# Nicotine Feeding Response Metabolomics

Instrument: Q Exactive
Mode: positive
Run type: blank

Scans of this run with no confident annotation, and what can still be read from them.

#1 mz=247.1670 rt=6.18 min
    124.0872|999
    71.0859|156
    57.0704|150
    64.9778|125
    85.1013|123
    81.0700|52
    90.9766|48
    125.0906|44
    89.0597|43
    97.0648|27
Best ion formula, uncertain: C12H19N6+. A better scan would help confirm this.
Assigned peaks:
  124.0872 C6H10N3+
  85.1013 C6H13+
  81.0700 C6H9+
  71.0859 C5H11+
  57.0704 C4H9+

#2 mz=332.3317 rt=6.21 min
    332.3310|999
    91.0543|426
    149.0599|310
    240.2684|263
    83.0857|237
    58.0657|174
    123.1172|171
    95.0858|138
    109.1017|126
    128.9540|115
Best ion formula, uncertain: C23H42N+.
Chance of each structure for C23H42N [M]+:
  Benzyl-dimethyl-tetradecylammonium, CCCCCCCCCCCCCC[N+](C)(C)Cc1ccccc1, p=0.30
  none of these, p=0.70
Assigned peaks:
  332.3310 C23H42N+ (precursor)
  240.2684 C16H34N+ loss of C7H8
  123.1172 C9H15+
  109.1017 C8H13+
  95.0858 C7H11+
  91.0543 C7H7+
  83.0857 C6H11+
  58.0657 C3H8N+

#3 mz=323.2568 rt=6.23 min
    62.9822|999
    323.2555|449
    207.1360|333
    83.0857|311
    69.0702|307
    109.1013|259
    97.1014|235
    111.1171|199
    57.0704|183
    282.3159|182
Fragments with one fitting formula: 111.1171 C8H15+, 109.1013 C8H13+, 97.1014 C7H13+, 83.0857 C6H11+, 69.0702 C5H9+, 57.0704 C4H9+.
